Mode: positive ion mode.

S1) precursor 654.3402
337.0290 <26>
338.0268 <7>
393.0970 <9>
581.2487 <17>
582.2528 <5>
637.3110 <100> <C33H51O8P2+>
638.3076 <37>
639.3248 <9>
651.5425 <8>
652.5393 <13>
Interpretation: Ion formula probably C33H54NO8P2+. This spectrum alone may not be enough to confirm it. Confidence 0.57. Elutes at 29.2 min.
Structure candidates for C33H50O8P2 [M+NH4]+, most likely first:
  CC(C)(C)c1ccc(OP2(=O)OCC3(CO2)COP(=O)(Oc2ccc(C(C)(C)C)cc2C(C)(C)C)OC3)c(C(C)(C)C)c1, p=30%
  other, p=70%

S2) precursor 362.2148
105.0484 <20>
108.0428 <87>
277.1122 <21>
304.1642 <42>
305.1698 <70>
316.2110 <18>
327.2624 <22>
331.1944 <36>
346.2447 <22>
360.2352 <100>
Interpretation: Ion formula probably C24H28NO2+. Elutes at 29.0 min.

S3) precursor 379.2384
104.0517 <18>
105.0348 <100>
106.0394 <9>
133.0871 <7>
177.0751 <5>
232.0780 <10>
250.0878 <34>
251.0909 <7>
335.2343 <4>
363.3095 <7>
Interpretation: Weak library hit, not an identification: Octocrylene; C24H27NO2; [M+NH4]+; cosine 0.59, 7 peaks. Elutes at 28.9 min.

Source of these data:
Instrument: micrOTOF-Q II
Preparation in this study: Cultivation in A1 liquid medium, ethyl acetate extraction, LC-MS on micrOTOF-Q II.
This injection: extract: ethyl acetate; medium: A1 liquid medium; material: culture extract; run type: medium control
Data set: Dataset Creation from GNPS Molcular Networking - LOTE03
Tags: Marine, Bacteria
